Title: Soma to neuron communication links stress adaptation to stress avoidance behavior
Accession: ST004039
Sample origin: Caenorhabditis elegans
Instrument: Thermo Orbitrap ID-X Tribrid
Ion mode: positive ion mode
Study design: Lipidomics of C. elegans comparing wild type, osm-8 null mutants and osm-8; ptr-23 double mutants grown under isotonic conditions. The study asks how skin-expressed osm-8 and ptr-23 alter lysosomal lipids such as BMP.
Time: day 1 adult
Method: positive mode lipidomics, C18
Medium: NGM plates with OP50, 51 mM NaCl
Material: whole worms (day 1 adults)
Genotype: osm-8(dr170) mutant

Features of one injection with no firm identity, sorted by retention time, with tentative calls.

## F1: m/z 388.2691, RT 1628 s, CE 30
59.0604 : 21.0
85.0839 : 15.5
88.1117 : 100.0 "C5H14N+"
102.1276 : 18.1 "C6H16N+"
Result: Ion formula probably C20H38NO6+. This scan alone may not settle the call. Estimated probability 0.85. The spectrum may be mixed.

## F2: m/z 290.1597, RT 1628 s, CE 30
57.9676 : 21.9
70.0849 : 26.2
101.0595 : 42.5 "C5H9O2+"
127.0756 : 31.8 "C7H11O2+"
169.0853 : 100.0 "C9H13O3+"
Result: Ion formula probably C13H24NO6+. Estimated probability 0.64. The spectrum may be mixed.
Candidates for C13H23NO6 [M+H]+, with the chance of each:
- diethyl 2-[(2S)-4-methyl-1-nitropentan-2-yl]propanedioate, CCOC(=O)C(C(=O)OCC)C(CC(C)C)C[N+](=O)[O-]: 26%
- something else: 74%

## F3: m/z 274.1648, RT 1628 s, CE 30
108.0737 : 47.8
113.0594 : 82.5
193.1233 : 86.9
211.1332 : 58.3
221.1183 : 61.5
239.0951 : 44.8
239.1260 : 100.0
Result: The ion is C13H24NO5+. This scan alone may not settle the call. The spectrum may be mixed.

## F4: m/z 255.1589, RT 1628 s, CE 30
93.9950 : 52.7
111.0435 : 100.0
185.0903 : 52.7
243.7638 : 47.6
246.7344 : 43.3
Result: Ion formula probably C14H23O4+. This scan alone may not settle the call. Much of the strong signal is not assigned to this ion. The spectrum may be mixed.

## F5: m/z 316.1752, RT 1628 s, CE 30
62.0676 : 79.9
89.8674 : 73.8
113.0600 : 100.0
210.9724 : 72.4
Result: The ion is C15H26NO6+. Another ion of the same compound would help confirm this. Much of the strong signal is not assigned to this ion. The spectrum may be mixed.

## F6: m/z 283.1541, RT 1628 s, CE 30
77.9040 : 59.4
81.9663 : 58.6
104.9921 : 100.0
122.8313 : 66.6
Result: Ion formula probably C15H23O5+. Another ion of the same compound would help confirm this. Much of the strong signal is not assigned to this ion. The spectrum may be mixed.

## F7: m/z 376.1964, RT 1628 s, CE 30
88.1117 : 100.0
94.9306 : 48.8
97.0646 : 53.5 "C6H9O+"
113.0596 : 59.6 "C6H9O2+"
157.0845 : 46.9
Result: Ion formula probably C17H30NO8+. This scan alone may not settle the call. Estimated probability 0.84. The spectrum may be mixed.

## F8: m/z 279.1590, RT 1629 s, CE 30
86.0347 : 14.5
149.0229 : 100.0 "C8H5O3+"
Result: C16H23O4+; most likely C16H22O4 as [M+H]+. No structure assigned. Class: Benzene and substituted derivatives. This scan alone may not settle the call. Estimated probability 0.78. The spectrum may be mixed.
Candidates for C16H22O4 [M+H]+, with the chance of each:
- Diisobutyl phthalate, CC(C)COC(=O)c1ccccc1C(=O)OCC(C)C: 26%
- Octyl hydrogen phthalate, CCCCCCCCOC(=O)c1ccccc1C(=O)O: 3%
- something else: 71%

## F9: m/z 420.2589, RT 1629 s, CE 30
59.0602 : 100.0
60.0806 : 77.1
88.1116 : 89.2
97.0643 : 89.5 "C6H9O+"
115.0752 : 83.6 "C6H11O2+"
334.1693 : 73.7
Result: Ion formula probably C20H38NO8+. This scan alone may not settle the call. Estimated probability 0.87.

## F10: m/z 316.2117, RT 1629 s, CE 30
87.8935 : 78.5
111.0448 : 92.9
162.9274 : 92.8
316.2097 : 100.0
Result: Ion formula probably C16H30NO5+. This scan alone may not settle the call. The spectrum may be mixed.

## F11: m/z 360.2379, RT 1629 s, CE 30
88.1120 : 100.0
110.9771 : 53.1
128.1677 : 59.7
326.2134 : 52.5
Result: Ion formula probably C18H34NO6+. This scan alone may not settle the call. Much of the strong signal is not assigned to this ion.

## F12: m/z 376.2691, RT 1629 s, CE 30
59.0604 : 52.5
88.1118 : 99.1 "C5H14N+"
97.0644 : 82.1 "C6H9O+"
99.0440 : 100.0 "C5H7O2+"
113.0592 : 46.6 "C6H9O2+"
117.0111 : 40.3
Result: The ion is C19H38NO6+. This scan alone may not settle the call. Estimated probability 0.91. The spectrum may be mixed.

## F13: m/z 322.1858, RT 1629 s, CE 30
52.9188 : 86.5
99.0446 : 91.8 "C5H7O2+"
111.0797 : 100.0 "C7H11O+"
192.8881 : 99.0
Result: Ion formula probably C14H28NO7+. This scan alone may not settle the call. Estimated probability 0.71.
Candidates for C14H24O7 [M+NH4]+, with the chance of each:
- OCC(COCC1CO1)(COCC1CO1)COCC1CO1: 11%
- something else: 89%

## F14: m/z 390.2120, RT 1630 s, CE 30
88.1119 : 100.0
97.0645 : 50.6 "C6H9O+"
113.0590 : 49.8 "C6H9O2+"
123.0803 : 48.5 "C8H11O+"
169.0855 : 42.8 "C9H13O3+"
204.9327 : 42.6
295.0514 : 46.3
Result: Ion formula probably C18H32NO8+. Estimated probability 0.64. The spectrum may be mixed.

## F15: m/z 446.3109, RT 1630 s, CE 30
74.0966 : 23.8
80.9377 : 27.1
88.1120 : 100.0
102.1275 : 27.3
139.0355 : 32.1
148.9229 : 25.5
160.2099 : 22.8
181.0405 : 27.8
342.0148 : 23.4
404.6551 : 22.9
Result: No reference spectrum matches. No formula scored well. Fragments with one fitting formula: 102.1275 C6H16N+, 88.1120 C5H14N+, 74.0966 C4H12N+. The spectrum may be mixed.

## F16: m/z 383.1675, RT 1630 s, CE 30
134.0607 : 86.0
194.0567 : 100.0 "C10H10O4+•"
240.1347 : 81.1 "C13H20O4+•"
Result: Ion formula probably C17H28NaO8+. Another ion of the same compound would help confirm this. Estimated probability 0.89. The spectrum may be mixed.
